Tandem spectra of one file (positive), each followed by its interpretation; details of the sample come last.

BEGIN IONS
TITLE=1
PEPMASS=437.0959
162.0561 12 C9H8NO2+
230.0436 100 C10H9NNaO4+
231.0461 11
246.0083 3
264.0179 4
282.0285 4
END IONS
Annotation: Best ion formula, uncertain: C20H18N2NaO8+. Estimated probability 0.87. Observed at 95 s.

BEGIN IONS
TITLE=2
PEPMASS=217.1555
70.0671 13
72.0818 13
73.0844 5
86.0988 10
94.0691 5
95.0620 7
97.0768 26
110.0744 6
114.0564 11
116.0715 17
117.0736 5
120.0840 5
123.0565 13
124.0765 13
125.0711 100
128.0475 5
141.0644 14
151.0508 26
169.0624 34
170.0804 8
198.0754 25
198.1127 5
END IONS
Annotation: The ion is C10H21N2O3+. This scan alone may not settle the call. Some main peaks are unassigned, so the spectrum may be mixed. Observed at 27 s.

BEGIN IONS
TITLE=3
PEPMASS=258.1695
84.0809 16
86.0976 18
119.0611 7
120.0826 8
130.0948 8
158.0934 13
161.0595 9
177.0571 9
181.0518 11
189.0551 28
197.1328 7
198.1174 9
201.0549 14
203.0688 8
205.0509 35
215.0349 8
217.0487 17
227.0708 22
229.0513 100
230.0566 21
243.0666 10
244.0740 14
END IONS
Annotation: Best ion formula, uncertain: C13H24NO4+. The call may need more than this one scan. Some main peaks are unassigned, so the spectrum may be mixed. Observed at 49 s.

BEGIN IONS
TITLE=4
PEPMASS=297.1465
84.0817 38 C5H10N+
107.0512 15
120.0807 39 C8H10N+ loss of C6H11NO5
126.0560 54 C6H8NO2+ loss of C8H13NO3
130.0871 36 C6H12NO2+ loss of C8H9NO3
131.0583 22
132.0822 31 C9H10N+ loss of C5H11NO5
144.0814 16 C10H10N+ loss of C4H11NO5
156.0805 20
162.0922 14 C10H12NO+ loss of C4H9NO4
175.0383 23
192.1037 100 C11H14NO2+ loss of C3H7NO3
193.1074 13
194.1191 21 C11H16NO2+ loss of C3H5NO3
210.1145 35 C11H16NO3+ loss of C3H5NO2
216.1035 13 C13H14NO2+ loss of CH7NO3
234.1127 77 C13H16NO3+ loss of CH5NO2
235.1143 15
255.1380 31
262.1082 20 C14H16NO4+ loss of H2O + NH3
280.1181 14 C14H18NO5+ loss of NH3
297.1455 85 precursor
END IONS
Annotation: Best ion formula, uncertain: C14H21N2O5+. This scan alone may not settle the call. Estimated probability 0.72. Observed at 40 s.

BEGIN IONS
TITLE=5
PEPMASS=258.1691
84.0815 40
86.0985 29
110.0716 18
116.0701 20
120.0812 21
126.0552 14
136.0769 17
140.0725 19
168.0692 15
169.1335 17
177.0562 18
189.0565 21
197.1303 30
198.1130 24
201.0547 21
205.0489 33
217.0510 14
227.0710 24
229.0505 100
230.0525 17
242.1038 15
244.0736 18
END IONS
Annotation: Best ion formula, uncertain: C13H24NO4+. The call may need more than this one scan. Some main peaks are unassigned, so the spectrum may be mixed. Observed at 28 s.

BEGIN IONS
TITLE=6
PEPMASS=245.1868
86.0979 100 C5H12N+ loss of C7H13NO3
100.0242 5
103.0562 6
128.0653 5
131.0508 27 C9H7O+ loss of C3H18N2O2
159.0460 10
177.0580 7
185.0665 5
187.0412 7
189.0550 20
213.0910 7
229.0825 6
END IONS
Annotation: Likely formula C12H24N2O3 ([M+H]+, ion C12H25N2O3+). This scan alone may not settle the call. Estimated probability 0.93. Observed at 138 s.
Ranked candidates for C12H24N2O3 [M+H]+: 5% Isoleucylisoleucine, CCC(C)C(N)C(=O)NC(C(=O)O)C(C)CC; 5% Leucylleucine, CC(C)CC(N)C(=O)NC(CC(C)C)C(=O)O; 4% H-Leu-Ile-OH, CCC(C)C(NC(=O)C(N)CC(C)C)C(=O)O; 4% H-Ile-Leu-OH, CCC(C)C(N)C(=O)NC(CC(C)C)C(=O)O; 82% none of these

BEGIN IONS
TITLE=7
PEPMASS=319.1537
70.0676 16
72.0817 14 C4H10N+
84.0459 9
84.0820 14 C5H10N+
86.0987 16
110.0732 12
114.0914 20 C6H12NO+
120.0823 20 C8H10N+ loss of C6H9N5O3
130.0858 13
136.0412 8
150.0590 10
159.1138 100 C7H15N2O2+ loss of C7H4N4O
160.1161 12
169.1330 9
172.0405 10 C10H6NO2+ loss of C4H13N5O
175.1176 13
231.0777 28 C12H11N2O3+ loss of C2H8N4
259.1206 14 C13H15N4O2+ loss of CH4N2O
277.1295 40 C13H17N4O3+ loss of CH2N2
284.1169 11 C14H14N5O2+ loss of H2O + NH3
302.1249 11 C14H16N5O3+ loss of NH3
312.1715 8
END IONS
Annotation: Best ion formula, uncertain: C14H19N6O3+. This scan alone may not settle the call. Estimated probability 0.69. Observed at 135 s.

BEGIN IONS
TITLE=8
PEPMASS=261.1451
84.0453 100 C4H6NO+ loss of C7H15NO4
84.0823 3
85.0479 7
86.0976 71 C5H12N+ loss of C6H9NO5
87.1012 5
102.0560 29 C4H8NO2+ loss of C7H13NO3
129.0662 6 C5H9N2O2+ loss of C6H12O3
132.1024 45 C6H14NO2+ loss of C5H7NO3
136.0756 4
145.0634 5
152.1068 4
189.0542 9
197.1278 28
198.1315 4
205.0498 9
217.0483 5
227.0706 14
228.0733 7
229.0493 27
230.0522 4
242.1522 4
259.0975 18
END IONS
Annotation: Likely formula C11H20N2O5 ([M+H]+, ion C11H21N2O5+). This scan alone may not settle the call. Estimated probability 0.93. Observed at 39 s.
Ranked candidates for C11H20N2O5 [M+H]+: 13% Glu-Leu, CC(C)CC(NC(=O)C(N)CCC(=O)O)C(=O)O; 4% glutamylisoleucine, CCC(C)C(NC(=O)C(N)CCC(=O)O)C(=O)O; 83% none of these

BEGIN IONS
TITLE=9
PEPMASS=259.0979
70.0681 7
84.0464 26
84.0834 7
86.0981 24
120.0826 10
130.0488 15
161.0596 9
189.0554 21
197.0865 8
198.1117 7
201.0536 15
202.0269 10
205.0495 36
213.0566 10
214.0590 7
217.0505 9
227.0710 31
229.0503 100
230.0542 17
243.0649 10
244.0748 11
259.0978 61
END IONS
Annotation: Precursor loses CH4O to 227.0710, C2H6O to 213.0566. Formula: undetermined. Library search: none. Observed at 52 s.

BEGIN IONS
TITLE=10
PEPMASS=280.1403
84.0818 34 C5H10N+ loss of C6H12O7
87.0310 15
110.0716 19
112.0765 18 C6H10NO+ loss of C5H12O6
130.0883 27
131.0579 17
133.0328 52
134.0620 25
142.0877 28 C7H12NO2+ loss of C4H10O5
150.0925 25 C9H12NO+ loss of C2H10O6
152.0698 15
161.0703 13
170.0826 33 C8H12NO3+ loss of C3H10O4
196.0979 20 C10H14NO3+ loss of CH8O4
198.1123 26
200.0747 21
216.1242 100 C10H18NO4+ loss of CH2O2 + H2O
218.0855 29
242.1028 15
244.1190 34 C11H18NO5+ loss of 2 H2O
246.0806 20
262.1299 45 C11H20NO6+ loss of H2O
END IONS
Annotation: Best ion formula, uncertain: C11H22NO7+. Estimated probability 0.79. Observed at 19 s.
Ranked candidates for C11H21NO7 [M+H]+: 20% CC(C)C(NCC(=O)C(O)C(O)C(O)CO)C(=O)O; 20% N-(1-deoxy-fructopyranos-1-yl)-valine betaine, CC(C)C(NCC1(O)OCC(O)C(O)C1O)C(=O)O; 13% N-(1-Deoxy-1-fructosyl)valine, CC(C)C(NCC1(O)OC(CO)C(O)C1O)C(=O)O; 47% none of these

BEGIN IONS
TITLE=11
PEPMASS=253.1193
72.0820 5 C4H10N+ loss of C8H7NO4
84.0825 13
103.0554 7 C8H7+ loss of C4H10N2O4
113.9640 5
117.0678 4
120.0813 100 C8H10N+ loss of C4H7NO4
121.0838 6
129.1071 4
130.0894 6
131.0496 6 C9H7O+ loss of C3H10N2O3
134.0966 4
138.0536 5
144.0818 6 C10H10N+ loss of C2H7NO4
148.1121 9 C10H14N+ loss of C2H3NO4
152.0782 4
161.1098 4
162.0567 4 C9H8NO2+ loss of C3H9NO2
164.1078 4 C10H14NO+ loss of C2H3NO3
166.0861 21 C9H12NO2+ loss of C3H5NO2
208.1168 4
245.1301 4
END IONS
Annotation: [M+H]+ of C12H16N2O4; a weak lead is Ser-phe, NC(CO)C(=O)NC(Cc1ccccc1)C(=O)O or something close to it. Estimated probability 0.65. Observed at 45 s.
Ranked candidates for C12H16N2O4 [M+H]+: 38% Ser-phe, NC(CO)C(=O)NC(Cc1ccccc1)C(=O)O; 3% H-Phe-Ser-OH, NC(Cc1ccccc1)C(=O)NC(CO)C(=O)O; 59% none of these

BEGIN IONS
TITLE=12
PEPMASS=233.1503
74.0617 100
84.0451 6 C4H6NO+ loss of C6H15NO3
84.0822 8 C5H10N+ loss of C5H11NO4
85.0284 5 C4H5O2+ loss of C6H16N2O2
86.0973 87 C5H12N+ loss of C5H9NO4
87.0989 5
105.0707 5 C8H9+ loss of C2H12N2O4
110.0712 23
120.0819 17 C8H10N+ loss of C2H11NO4
128.9865 5
130.0648 9
132.0784 5
132.1034 24 C6H14NO2+ loss of C4H7NO2
142.1235 6 C8H16NO+ loss of C2H5NO3
147.0470 6
169.1330 7
175.0389 9
187.1441 8 C9H19N2O2+ loss of CH2O2
END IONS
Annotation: Likely formula C10H20N2O4 ([M+H]+, ion C10H21N2O4+). This scan alone may not settle the call. Estimated probability 0.93. Observed at 38 s.
Ranked candidates for C10H20N2O4 [M+H]+: 17% Thr-Ile, CCC(C)C(NC(=O)C(N)C(C)O)C(=O)O; 5% Threonylleucine, CC(C)CC(NC(=O)C(N)C(C)O)C(=O)O; 78% none of these

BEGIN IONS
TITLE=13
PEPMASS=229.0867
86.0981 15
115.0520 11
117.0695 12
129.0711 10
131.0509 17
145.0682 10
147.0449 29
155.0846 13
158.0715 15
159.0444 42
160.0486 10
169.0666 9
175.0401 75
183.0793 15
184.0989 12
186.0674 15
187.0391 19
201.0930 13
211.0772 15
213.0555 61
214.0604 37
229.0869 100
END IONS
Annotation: Precursor loses H2O to 211.0772, CO to 201.0930, C3H6 to 187.0391, C2H4O2 to 169.0666. By mass alone: 158.0715 C9H8N3+, 129.0711 C10H9+. Formula: undetermined. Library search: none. Observed at 77 s.

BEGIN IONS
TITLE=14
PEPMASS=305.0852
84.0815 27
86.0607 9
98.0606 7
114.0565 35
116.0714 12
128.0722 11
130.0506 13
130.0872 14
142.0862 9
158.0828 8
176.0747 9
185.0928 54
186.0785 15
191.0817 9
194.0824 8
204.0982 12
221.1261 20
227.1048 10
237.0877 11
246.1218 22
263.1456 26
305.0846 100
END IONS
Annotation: By mass alone: 130.0872 C6H12NO2+, 130.0506 C5H8NO3+, 116.0714 C5H10NO2+, 114.0565 C5H8NO2+, 86.0607 C4H8NO+, 84.0815 C5H10N+. Formula: undetermined. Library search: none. Observed at 16 s.

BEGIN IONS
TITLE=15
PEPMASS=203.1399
81.0372 4
86.0967 100 C5H12N+ loss of C4H7NO3
87.1018 12
103.0563 6
120.0820 4 C8H10N+ loss of CH9NO3
132.1017 29 C6H14NO2+ loss of C3H5NO
136.0374 4
138.0588 5
END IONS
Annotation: [M+H]+ of C9H18N2O3; a weak lead is Ala-Leu, CC(C)CC(NC(=O)C(C)N)C(=O)O or something close to it. Estimated probability 0.52. Observed at 37 s.
Ranked candidates for C9H18N2O3 [M+H]+: 52% Ala-Leu, CC(C)CC(NC(=O)C(C)N)C(=O)O; 10% Ala-Ile, CCC(C)C(NC(=O)C(C)N)C(=O)O; 38% none of these

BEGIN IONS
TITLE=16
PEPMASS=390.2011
84.0817 8 C5H10N+
86.0978 10 C5H12N+
102.0558 7 C4H8NO2+
103.0545 5 C8H7+
120.0813 100 C8H10N+
121.0856 9
129.1037 19 C6H13N2O+
130.0869 7 C6H12NO2+
136.0765 5 C8H10NO+
147.1147 6
196.1443 6
197.1324 6 C15H17+ loss of C3H12N3NaO5
209.0952 9 C13H14NaO+ loss of C5H15N3O4
215.1389 6
226.1197 8 C10H16N3O3+ loss of C8H13NaO2
231.0983 12 C9H15N2O5+ loss of C9H14NNa
241.0807 5 C8H14N2NaO5+ loss of C10H15N
244.1072 8 C11H15N3NaO2+ loss of C7H14O3
244.1257 9
249.1242 6 C13H17N2O3+ loss of C5H12NNaO2
259.0897 6
261.1570 10
END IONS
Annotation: Best ion formula, uncertain: C18H29N3NaO5+. This ion alone may not settle the call. Estimated probability 0.58. Observed at 138 s.

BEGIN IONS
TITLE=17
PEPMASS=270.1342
84.0818 9 C5H10N+ loss of C8H10O5
87.0264 7
98.0609 8 C5H8NO+ loss of C8H12O4
110.0693 9
120.0815 21 C8H10N+ loss of C5H10O5
125.0477 33 C6H7NO2+•
126.0511 6
129.1033 7
137.0613 11 C8H9O2+ loss of C5H11NO3
138.0640 9
140.0715 100 C7H10NO2+ loss of C6H10O3
141.0746 13
149.0127 6
166.1227 7 C10H16NO+ loss of C3H4O4
175.1203 7
180.1026 6 C10H14NO2+ loss of C3H6O3
181.0224 8
183.1491 33
211.1440 41
224.1289 87 C12H18NO3+ loss of CH2O2
225.1323 13
270.1343 88 precursor
END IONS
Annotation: Best ion formula, uncertain: C13H20NO5+. Estimated probability 0.53. Observed at 54 s.

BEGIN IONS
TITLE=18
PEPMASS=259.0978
84.0808 8
115.0575 7
161.0575 8
170.0586 8
173.0599 6 C11H9O2+ loss of C4H6O2
188.0473 6
189.0553 17 C11H9O3+ loss of C4H6O
193.0513 6 C10H9O4+ loss of C5H6
199.0789 7
201.0551 21 C12H9O3+ loss of C3H6O
202.0267 8
205.0500 38 C11H9O4+ loss of C4H6
213.0536 9
217.0499 7 C12H9O4+ loss of C3H6
217.0874 6 C13H13O3+ loss of C2H2O
226.0619 6
227.0686 36
229.0505 100 C13H9O4+ loss of C2H6
230.0540 12
243.0659 15 C14H11O4+ loss of CH4
244.0721 22
259.0969 43 precursor
END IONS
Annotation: Likely formula C15H14O4 ([M+H]+, ion C15H15O4+). Likely class: Coumarins and derivatives. Estimated probability 0.89. Observed at 110 s.
Ranked candidates for C15H14O4 [M+H]+: 24% Xanthoxyletin, COc1c2c(cc3oc(=O)ccc13)OC(C)(C)C=C2; 7% 5-Methoxyseselin, COc1cc2c(c3oc(=O)ccc13)C=CC(C)(C)O2; 69% none of these

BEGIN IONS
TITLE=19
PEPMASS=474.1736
126.0537 4
132.0459 8 C8H6NO+
132.0989 4
136.0769 5 C8H10NO+
138.0552 4
175.1233 5 C11H15N2+
187.1451 8
195.0756 4
199.1050 6 C4H15N4O5+
229.1221 5
244.1137 4
257.1256 4 C10H17N4O4+
259.1225 11 C15H17NO3+•
284.1134 15 C13H18NO6+ loss of C7H6N6O
285.1128 4
290.1414 4
302.1286 7
327.1196 100 C14H19N2O7+ loss of C6H5N5
328.1256 14
329.1357 8
345.1304 86
346.1342 16
END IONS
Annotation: [M+H]+ of C20H23N7O7, probably Folinic acid, Nc1nc(=O)c2c([nH]1)NCC(CNc1ccc(C(=O)NC(CCC(=O)O)C(=O)O)cc1)N2C=O. Estimated probability 0.72. Observed at 62 s.
Ranked candidates for C20H23N7O7 [M+H]+: 72% Folinic acid, Nc1nc(=O)c2c([nH]1)NCC(CNc1ccc(C(=O)NC(CCC(=O)O)C(=O)O)cc1)N2C=O; 5% CN1C(=O)c2nc(N)nc(=O)n2CC1CNc1ccc(C(=O)NC(CCC(=O)O)C(=O)O)cc1; 3% 10-Formyltetrahydrofolate, Nc1nc2c(c(=O)[nH]1)NC(CN(C=O)c1ccc(C(=O)NC(CCC(=O)O)C(=O)O)cc1)CN2; 20% none of these

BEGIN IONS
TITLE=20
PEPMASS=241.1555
70.0655 3 C4H8N+ loss of C8H13NO3
72.0826 2
84.0823 9
91.0554 4 C7H7+ loss of C5H14N2O3
110.0717 2
114.0921 4 C6H12NO+ loss of C6H9NO2
119.0508 4
120.0822 2 C8H10N+ loss of C4H11NO3
123.0443 6 C7H7O2+ loss of C5H14N2O
124.0419 3
128.1073 6 C7H14NO+ loss of C5H7NO2
131.0508 3 C9H7O+ loss of C3H14N2O2
136.0767 20 C8H10NO+ loss of C4H11NO2
137.0804 3
152.0707 3 C8H10NO2+ loss of C4H11NO
152.1087 3 C9H14NO+ loss of C3H7NO2
165.0562 5
179.0556 4
196.0970 13 C10H14NO3+ loss of C2H7N
198.1117 3
213.1612 2 C11H21N2O2+ loss of CO
241.1553 100 precursor
END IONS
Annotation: Best ion formula, uncertain: C12H21N2O3+. Estimated probability 0.75. Observed at 25 s.

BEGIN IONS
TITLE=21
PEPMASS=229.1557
70.0661 17 C4H8N+ loss of C7H13NO3
96.0818 6 C6H10N+ loss of C5H11NO3
114.0561 8 C5H8NO2+ loss of C6H13NO
114.0933 5
116.0708 3
124.0768 4
126.0912 3
142.0872 100 C7H12NO2+ loss of C4H9NO
143.0906 6
167.0707 2
170.0826 5 C8H12NO3+ loss of C3H9N
175.0389 3
213.0557 3
214.0635 2
229.1553 85 precursor
END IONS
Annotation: Tentatively Tmap, CC(C(=O)N1CCCC1C(=O)[O-])[N+](C)(C)C (C11H21N2O3, [M]+). Estimated probability 0.67. Observed at 24 s.
Ranked candidates: 67% Tmap, CC(C(=O)N1CCCC1C(=O)[O-])[N+](C)(C)C as [M]+; 3% C[N+](C)(C)CCC(=O)N1CCCC1C(=O)O as [M]+ (in silico); 30% none of these

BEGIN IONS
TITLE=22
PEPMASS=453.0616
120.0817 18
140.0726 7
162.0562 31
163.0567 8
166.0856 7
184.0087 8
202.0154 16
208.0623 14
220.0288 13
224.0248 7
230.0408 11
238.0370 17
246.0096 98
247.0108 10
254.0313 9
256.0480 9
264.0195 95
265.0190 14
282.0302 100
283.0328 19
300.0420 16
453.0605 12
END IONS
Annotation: By mass alone: 120.0817 C8H10N+. Formula: undetermined. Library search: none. Observed at 96 s.

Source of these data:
Species: Mus musculus
Acquired on: maXis
Time: day 11
Method: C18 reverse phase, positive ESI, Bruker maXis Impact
Health: unhealthy (Salmonella infected)
Material: feces
Treatment: Salmonella infection
Sex: male
Extract: 50% methanol
Study: SEED - Mouse Fecal Samples
MassIVE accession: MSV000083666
